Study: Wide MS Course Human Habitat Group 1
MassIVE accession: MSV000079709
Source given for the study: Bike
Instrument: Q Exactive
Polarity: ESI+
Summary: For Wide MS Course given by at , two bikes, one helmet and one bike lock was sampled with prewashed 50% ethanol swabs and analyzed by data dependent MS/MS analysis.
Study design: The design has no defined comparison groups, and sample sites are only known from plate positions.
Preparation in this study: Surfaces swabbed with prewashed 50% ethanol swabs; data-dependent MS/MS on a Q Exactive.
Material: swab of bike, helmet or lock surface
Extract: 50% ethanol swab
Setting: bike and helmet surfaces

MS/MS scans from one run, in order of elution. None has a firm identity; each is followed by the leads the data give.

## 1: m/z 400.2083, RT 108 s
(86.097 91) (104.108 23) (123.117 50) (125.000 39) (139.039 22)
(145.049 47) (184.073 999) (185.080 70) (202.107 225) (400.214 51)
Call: A weak lead: LPC 8:0;O, C16H34NO8P, [M+H]+.

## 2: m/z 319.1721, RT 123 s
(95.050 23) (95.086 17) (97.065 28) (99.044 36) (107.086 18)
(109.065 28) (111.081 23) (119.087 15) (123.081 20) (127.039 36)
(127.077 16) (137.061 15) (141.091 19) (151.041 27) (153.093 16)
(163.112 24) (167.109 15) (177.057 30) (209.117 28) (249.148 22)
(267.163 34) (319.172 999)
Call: Composition C13H28NaO7+; not identified further. Another ion of the same compound would help confirm this.

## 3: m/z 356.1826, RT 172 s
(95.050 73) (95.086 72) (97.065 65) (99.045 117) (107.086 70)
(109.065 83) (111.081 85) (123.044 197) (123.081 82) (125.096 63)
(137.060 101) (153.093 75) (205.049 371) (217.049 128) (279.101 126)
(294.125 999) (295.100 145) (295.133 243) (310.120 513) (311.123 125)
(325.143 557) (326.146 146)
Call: Low-mass fragments fit 123.044 C7H7O2+, 111.081 C7H11O+, 99.045 C5H7O2+.

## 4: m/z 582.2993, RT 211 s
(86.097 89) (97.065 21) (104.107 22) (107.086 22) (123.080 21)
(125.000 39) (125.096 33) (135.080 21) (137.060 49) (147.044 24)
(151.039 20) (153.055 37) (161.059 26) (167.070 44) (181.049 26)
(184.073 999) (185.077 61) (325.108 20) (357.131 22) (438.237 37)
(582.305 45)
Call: Low-mass fragments fit 86.097 C5H12N+. Tentative formulas, best first: C26H45N3NaO10+ 0.19.

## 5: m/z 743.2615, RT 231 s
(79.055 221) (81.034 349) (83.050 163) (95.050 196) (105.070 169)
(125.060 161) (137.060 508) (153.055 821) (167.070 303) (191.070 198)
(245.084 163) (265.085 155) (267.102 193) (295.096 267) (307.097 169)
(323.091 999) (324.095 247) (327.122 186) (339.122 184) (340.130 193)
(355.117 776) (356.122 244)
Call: Low-mass fragments fit 95.050 C6H7O+, 81.034 C5H5O+, 79.055 C6H7+.

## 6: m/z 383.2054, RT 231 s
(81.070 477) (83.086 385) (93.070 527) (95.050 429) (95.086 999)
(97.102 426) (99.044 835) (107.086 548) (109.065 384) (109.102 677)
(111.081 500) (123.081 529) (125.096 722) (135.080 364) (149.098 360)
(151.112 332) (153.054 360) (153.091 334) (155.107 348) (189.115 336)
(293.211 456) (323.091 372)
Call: Low-mass fragments fit 109.102 C8H13+, 99.044 C5H7O2+, 95.086 C7H11+. Tentative formulas, best first: C20H31O7+ 0.67.

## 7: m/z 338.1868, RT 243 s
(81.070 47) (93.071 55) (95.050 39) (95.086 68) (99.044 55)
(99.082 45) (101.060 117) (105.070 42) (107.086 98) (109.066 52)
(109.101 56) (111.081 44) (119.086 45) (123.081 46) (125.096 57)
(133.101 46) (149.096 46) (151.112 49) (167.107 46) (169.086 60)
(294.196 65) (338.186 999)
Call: Low-mass fragments fit 107.086 C8H11+, 101.060 C5H9O2+, 95.086 C7H11+.

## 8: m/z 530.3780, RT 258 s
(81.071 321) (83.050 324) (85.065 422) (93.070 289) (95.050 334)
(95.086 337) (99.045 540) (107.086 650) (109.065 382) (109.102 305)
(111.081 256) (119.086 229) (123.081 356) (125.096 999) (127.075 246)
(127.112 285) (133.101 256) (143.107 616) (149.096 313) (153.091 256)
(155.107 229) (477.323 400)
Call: Low-mass fragments fit 143.107 C8H15O2+, 107.086 C8H11+, 99.045 C5H7O2+.

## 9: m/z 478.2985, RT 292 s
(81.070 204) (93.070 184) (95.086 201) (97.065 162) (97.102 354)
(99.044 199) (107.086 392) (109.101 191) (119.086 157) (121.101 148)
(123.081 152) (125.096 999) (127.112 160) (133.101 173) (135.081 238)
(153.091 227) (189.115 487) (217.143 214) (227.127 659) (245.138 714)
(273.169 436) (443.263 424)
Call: Precursor loses H2O + NH3 to 443.263. Best ion formula, uncertain: C23H44NO9+.

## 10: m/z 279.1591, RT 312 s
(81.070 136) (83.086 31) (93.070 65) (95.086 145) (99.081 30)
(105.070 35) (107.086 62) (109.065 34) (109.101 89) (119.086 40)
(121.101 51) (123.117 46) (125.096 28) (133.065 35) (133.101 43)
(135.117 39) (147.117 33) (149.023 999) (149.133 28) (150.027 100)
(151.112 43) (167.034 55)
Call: Likely formula C16H22O4 ([M+H]+, ion C16H23O4+). Likely class: Benzene and substituted derivatives.
Structure candidates for C16H22O4 [M+H]+, most likely first: 0.16 Dibutyl phthalate, CCCCOC(=O)c1ccccc1C(=O)OCCCC | 0.05 Diisobutyl phthalate, CC(C)COC(=O)c1ccccc1C(=O)OCC(C)C | 0.05 Di-tert-butyl phthalate, CC(C)(C)OC(=O)c1ccccc1C(=O)OC(C)(C)C | 0.04 di-sec-butyl phthalate, CCC(C)OC(=O)c1ccccc1C(=O)OC(C)CC | 0.70 something else

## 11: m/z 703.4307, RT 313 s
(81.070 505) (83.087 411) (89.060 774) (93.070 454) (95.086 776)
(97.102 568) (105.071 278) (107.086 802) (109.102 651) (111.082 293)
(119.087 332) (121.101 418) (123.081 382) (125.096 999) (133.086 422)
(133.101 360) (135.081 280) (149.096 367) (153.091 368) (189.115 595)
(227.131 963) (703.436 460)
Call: Low-mass fragments fit 107.086 C8H11+, 95.086 C7H11+, 89.060 C4H9O2+.

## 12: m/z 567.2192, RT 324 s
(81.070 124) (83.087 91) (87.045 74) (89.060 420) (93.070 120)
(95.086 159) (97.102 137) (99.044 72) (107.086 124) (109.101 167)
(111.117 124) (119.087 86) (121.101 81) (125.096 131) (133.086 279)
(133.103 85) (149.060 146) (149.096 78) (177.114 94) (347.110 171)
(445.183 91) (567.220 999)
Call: Likely formula C29H36O10 ([M+Na]+, ion C29H36NaO10+). Likely class: Benzene and substituted derivatives. Another ion of the same compound would help confirm this.

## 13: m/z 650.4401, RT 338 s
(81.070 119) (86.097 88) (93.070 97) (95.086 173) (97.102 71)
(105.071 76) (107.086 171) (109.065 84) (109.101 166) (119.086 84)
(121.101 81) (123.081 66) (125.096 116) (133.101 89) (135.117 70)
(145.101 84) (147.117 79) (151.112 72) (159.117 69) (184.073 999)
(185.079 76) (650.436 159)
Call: Best ion formula, uncertain: C33H65NO9P+.

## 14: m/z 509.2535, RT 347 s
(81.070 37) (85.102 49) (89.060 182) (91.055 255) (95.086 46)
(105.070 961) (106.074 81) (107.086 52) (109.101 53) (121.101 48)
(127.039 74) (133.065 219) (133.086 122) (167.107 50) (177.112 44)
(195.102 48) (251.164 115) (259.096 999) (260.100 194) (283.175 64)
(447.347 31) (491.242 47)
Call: Low-mass fragments fit 105.070 C8H9+, 91.055 C7H7+, 89.060 C4H9O2+.

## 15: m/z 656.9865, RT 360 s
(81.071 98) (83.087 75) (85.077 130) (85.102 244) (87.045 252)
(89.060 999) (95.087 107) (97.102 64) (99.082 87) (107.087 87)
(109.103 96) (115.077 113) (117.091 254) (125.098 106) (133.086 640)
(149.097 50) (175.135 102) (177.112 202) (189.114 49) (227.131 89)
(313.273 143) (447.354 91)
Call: Low-mass fragments fit 117.091 C6H13O2+, 89.060 C4H9O2+, 85.102 C6H13+.

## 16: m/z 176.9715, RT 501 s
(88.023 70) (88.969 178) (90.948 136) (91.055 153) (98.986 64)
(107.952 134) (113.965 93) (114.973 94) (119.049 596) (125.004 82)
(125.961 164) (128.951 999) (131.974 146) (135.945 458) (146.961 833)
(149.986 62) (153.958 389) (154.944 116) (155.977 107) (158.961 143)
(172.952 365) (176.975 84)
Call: Reads as inorganic or metal-containing ion.
